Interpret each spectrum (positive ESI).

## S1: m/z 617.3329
151.0761 100 C9H11O2+
152.0794 8
161.1334 9
175.0754 41 C11H11O2+
177.0908 16 C11H13O2+
191.1058 56 C12H15O2+
205.1237 23
217.0867 48 C13H13O3+
247.0975 28
255.1016 11 C16H15O3+
273.0755 10 C15H13O5+
291.0863 37 C15H15O6+
292.0869 10
423.2889 8 C28H39O3+
What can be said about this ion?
Ion formula probably C34H49O10+. Observed at 398 s.

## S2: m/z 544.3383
104.1078 48 C5H14NO+
105.1109 8
111.1180 11
135.1172 13 C10H15+
146.9809 39 C2H5NaO4P+
219.2100 27 C16H27+
237.2221 12
238.2260 13
255.2310 13 C16H31O2+
339.2882 32 C21H39O3+
340.2914 8
485.2649 100 C23H43NaO7P+
486.2700 37
544.3387 12 C26H52NNaO7P+ precursor
Identity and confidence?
A weak lead: LPC 18:1, C26H52NO7P, [M+Na]+. Observed at 409 s.

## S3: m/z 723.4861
109.1024 7
116.0834 8
117.0891 8
151.0722 7
177.0535 53 C10H9O3+
224.0676 8 C11H12O5+•
265.1499 8
275.1958 8
277.2123 9
295.2221 8
547.4177 16 C30H59O8+
720.4066 16
721.4187 9
723.4860 100 C35H72NaO13+ precursor
Identity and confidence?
Likely formula C35H72O13 ([M+Na]+, ion C35H72NaO13+). This ion alone may not settle the call. Observed at 418 s.

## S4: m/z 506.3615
86.0985 7
104.1076 30 C5H14NO+
105.1108 7
124.9997 24 C2H6O4P+
133.1018 6 C10H13+
166.0694 6
181.0247 24
184.0731 100 C5H15NO4P+
185.0752 12
240.0981 14
336.3241 7
503.3592 29
504.3669 39
506.3621 23 C26H53NO6P+ precursor
What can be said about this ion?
A weak lead: LPC O-18:2, C26H52NO6P, [M+H]+. Observed at 426 s.

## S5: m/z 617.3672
137.0610 12
138.0644 6
147.1164 7 C11H15+
159.1190 6
165.0903 23 C10H13O2+
168.0755 7
181.0101 8 C6H6NaO5+
199.0231 27 C8H7O6+
205.1217 7 C13H17O2+
229.1955 6 C17H25+
319.2244 11 C18H32NaO3+
441.3321 100 C27H46NaO3+
442.3382 21
615.3683 6
Which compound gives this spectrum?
Likely formula C33H54O9 ([M+Na]+, ion C33H54NaO9+). This scan alone may not settle the call. Observed at 430 s.

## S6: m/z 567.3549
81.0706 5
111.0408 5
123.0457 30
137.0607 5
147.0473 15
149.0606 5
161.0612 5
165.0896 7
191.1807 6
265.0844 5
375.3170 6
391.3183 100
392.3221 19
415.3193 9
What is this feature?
Ion formula probably C31H51O9+. This scan alone may not settle the call. Observed at 430 s.

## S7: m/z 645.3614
151.0772 8
158.0985 5
175.0931 4
187.1022 5
197.1142 4 C9H18NaO3+
199.0218 6 C6H8NaO6+
220.0886 6
431.3534 4 C28H47O3+
467.3538 7
469.3295 100 C28H46NaO4+
470.3289 25
471.3387 13
645.3541 17 C34H54NaO10+ precursor
Annotation?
Ion formula probably C34H54NaO10+. Observed at 433 s.

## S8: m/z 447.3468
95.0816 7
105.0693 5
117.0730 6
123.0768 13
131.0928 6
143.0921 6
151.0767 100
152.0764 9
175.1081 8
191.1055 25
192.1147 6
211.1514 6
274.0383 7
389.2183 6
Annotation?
Ion formula C28H47O4+; adduct and structure open. This scan alone may not settle the call. Observed at 434 s.

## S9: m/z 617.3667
165.0938 9
187.1549 7
193.1978 7
255.1635 4
319.2227 100 C18H32NaO3+
320.2279 20
321.2359 5
439.3128 7
441.3332 24 C27H46NaO3+
442.3354 8
456.0037 4
Annotation?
Ion formula probably C33H54NaO9+. This scan alone may not settle the call. Observed at 437 s.

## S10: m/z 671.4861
151.0762 4 C9H11O2+
319.2240 100 C18H32NaO3+
320.2290 21
375.2517 44
376.2538 7
Which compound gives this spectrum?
Ion formula probably C39H68NaO7+. Observed at 439 s.

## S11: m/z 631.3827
199.0212 19 C6H8NaO6+
455.3504 100
456.3535 36
457.3546 5
631.3842 25 C34H56NaO9+ precursor
Identity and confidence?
Ion formula probably C34H56NaO9+. This scan alone may not settle the call. Observed at 440 s.

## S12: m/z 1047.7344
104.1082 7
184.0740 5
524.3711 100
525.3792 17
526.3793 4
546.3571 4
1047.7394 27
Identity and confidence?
Ion formula C52H109N2O14P2+; adduct and structure open. Much of the strong signal is not assigned to this ion. Observed at 443 s.

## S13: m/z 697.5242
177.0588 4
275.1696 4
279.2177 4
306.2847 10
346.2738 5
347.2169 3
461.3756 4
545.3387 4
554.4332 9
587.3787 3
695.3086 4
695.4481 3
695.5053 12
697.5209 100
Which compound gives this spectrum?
Ion formula probably C37H75N2NaO6P+. This ion alone may not settle the call. Observed at 449 s.

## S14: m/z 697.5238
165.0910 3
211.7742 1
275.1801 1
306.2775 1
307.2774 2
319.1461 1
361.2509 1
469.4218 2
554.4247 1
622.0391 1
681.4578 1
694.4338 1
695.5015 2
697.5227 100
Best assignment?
Ion formula probably C37H75N2NaO6P+. This ion alone may not settle the call. Observed at 449 s.

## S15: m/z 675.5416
95.0867 14
109.1007 9 C8H13+
123.1185 6
135.1169 14 C10H15+
161.1312 9
243.2130 11
261.2187 23
262.2255 6
279.2309 100 C18H31O2+
280.2337 18
297.2412 25 C18H33O3+
311.2443 6 C14H36N2O3P+
311.2682 8 C18H35N2O2+
329.2690 15
Best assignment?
A weak lead: PE-Cer 35:1;O2, C37H75N2O6P, [M+H]+. This scan alone may not settle the call. Observed at 450 s.

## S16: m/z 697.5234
279.2310 1 C18H31O2+
280.2318 1
306.2804 1
695.3021 1
695.5193 1
697.5242 100
What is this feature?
A weak lead: PE-Cer 35:1;O2, C37H75N2O6P, [M+Na]+. This ion alone may not settle the call. Observed at 451 s.

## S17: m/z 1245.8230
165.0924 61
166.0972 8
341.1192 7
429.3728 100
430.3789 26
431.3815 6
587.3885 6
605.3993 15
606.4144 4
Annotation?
Ion formula probably C70H117O18+. This ion alone may not settle the call. Observed at 452 s.

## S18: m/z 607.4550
151.0750 3 C9H11O2+
165.0910 71 C10H13O2+
166.0965 8
175.0732 4 C9H12NaO2+
293.2078 6 C16H30NaO3+
294.2161 3
337.2359 64
338.2405 14
607.4541 100 C34H64NaO7+ precursor
Identity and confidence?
Ion formula probably C34H64NaO7+. Observed at 455 s.

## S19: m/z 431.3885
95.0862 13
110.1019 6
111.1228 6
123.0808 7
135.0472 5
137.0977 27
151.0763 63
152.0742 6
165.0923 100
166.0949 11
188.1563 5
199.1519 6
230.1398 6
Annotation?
Ion formula C29H51O2+; adduct and structure open. This scan alone may not settle the call. Observed at 476 s.

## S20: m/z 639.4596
165.0936 11
331.2268 100 C21H31O3+
332.2286 20
465.3744 6
Annotation?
Ion formula probably C38H64NaO6+. Observed at 476 s.

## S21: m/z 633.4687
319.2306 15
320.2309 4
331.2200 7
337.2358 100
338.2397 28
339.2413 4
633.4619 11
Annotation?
Ion formula probably C36H66NaO7+. This scan alone may not settle the call. Observed at 478 s.

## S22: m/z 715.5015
97.1033 12
120.0815 7 C8H10N+
121.1011 7 C9H13+
135.1158 18 C10H15+
149.1346 9
247.2414 40 C18H31+
263.1390 8 C14H19N2O3+
265.2532 100 C18H33O+
266.2555 17
267.2574 5
306.2790 14 C20H36NO+
339.2891 66 C21H39O3+
340.2924 14
357.2991 21 C21H41O4+
Which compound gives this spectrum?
Likely formula C40H66N4O7 ([M+H]+, ion C40H67N4O7+). Class: Polypeptides. This scan alone may not settle the call. Observed at 500 s.

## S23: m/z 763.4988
181.0469 4 C7H10NaO4+
184.0778 6
192.0069 4
263.2333 4
379.2841 14
384.2699 4
391.2085 5
393.2585 4
403.2979 7
405.2926 19
407.2968 8
666.4496 8
761.4783 7
763.4958 100 C42H68N4NaO7+ precursor
What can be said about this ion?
Likely formula C42H68N4O7 ([M+Na]+, ion C42H68N4NaO7+). This ion alone may not settle the call. Observed at 502 s.

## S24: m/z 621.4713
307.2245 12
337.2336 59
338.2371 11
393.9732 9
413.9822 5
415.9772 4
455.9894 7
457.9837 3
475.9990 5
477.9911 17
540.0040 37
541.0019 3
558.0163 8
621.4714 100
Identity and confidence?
Ion formula probably C35H66NaO7+. This scan alone may not settle the call. Observed at 504 s.

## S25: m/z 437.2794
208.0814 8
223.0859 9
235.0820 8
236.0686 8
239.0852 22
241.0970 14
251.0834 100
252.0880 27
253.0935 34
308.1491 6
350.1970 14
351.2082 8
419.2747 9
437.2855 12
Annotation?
Likely formula C27H36N2O3 ([M+H]+, ion C27H37N2O3+). Observed at 504 s.

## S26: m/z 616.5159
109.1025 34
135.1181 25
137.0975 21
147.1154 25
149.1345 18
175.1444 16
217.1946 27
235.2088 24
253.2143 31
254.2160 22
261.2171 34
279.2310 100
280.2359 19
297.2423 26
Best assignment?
Ion formula C35H70NO7+; adduct and structure open. This scan alone may not settle the call. Observed at 505 s.

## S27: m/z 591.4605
95.0863 3 C7H11+
123.0832 2
140.1086 2
148.1187 2
184.0864 2
249.1221 2
293.2082 33 C16H30NaO3+
294.2097 8
321.2395 22 C18H34NaO3+
322.2410 2
515.3363 2
533.2548 2
589.3853 2
591.4614 100 C34H64NaO6+ precursor
Best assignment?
Ion formula probably C34H64NaO6+. This scan alone may not settle the call. Observed at 513 s.

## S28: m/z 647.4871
333.2414 14 C21H33O3+
337.2344 100 C18H34NaO4+
338.2375 18
647.4861 14 C37H68NaO7+ precursor
Identity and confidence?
Ion formula probably C37H68NaO7+. This ion alone may not settle the call. Observed at 524 s.

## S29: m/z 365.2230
223.0894 9
235.0867 15 C15H11N2O+
236.0814 5
238.0719 18
251.0317 4
251.0821 100 C15H11N2O2+
252.0864 20
253.1001 11
265.0985 7
350.2051 4
Which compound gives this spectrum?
Likely formula C23H28N2O2 ([M+H]+, ion C23H29N2O2+). Class: Anthracenes. This scan alone may not settle the call. Observed at 530 s.
Structure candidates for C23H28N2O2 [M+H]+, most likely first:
  1-(methylamino)-4-(octylamino)anthracene-9,10-dione, CCCCCCCCNc1ccc(NC)c2c1C(=O)c1ccccc1C2=O, p=0.38
  1-(2-ethylhexylamino)-4-(methylamino)anthracene-9,10-dione, CCCCC(CC)CNc1ccc(NC)c2c1C(=O)c1ccccc1C2=O, p=0.15
  none of these, p=0.47

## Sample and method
Sample origin: Mus musculus
MS platform: maXis
Preparation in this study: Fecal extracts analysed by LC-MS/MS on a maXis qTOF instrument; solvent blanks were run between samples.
Method: maXis qTOF, LC-MS/MS
Material: feces
Time: week 1
Treatment: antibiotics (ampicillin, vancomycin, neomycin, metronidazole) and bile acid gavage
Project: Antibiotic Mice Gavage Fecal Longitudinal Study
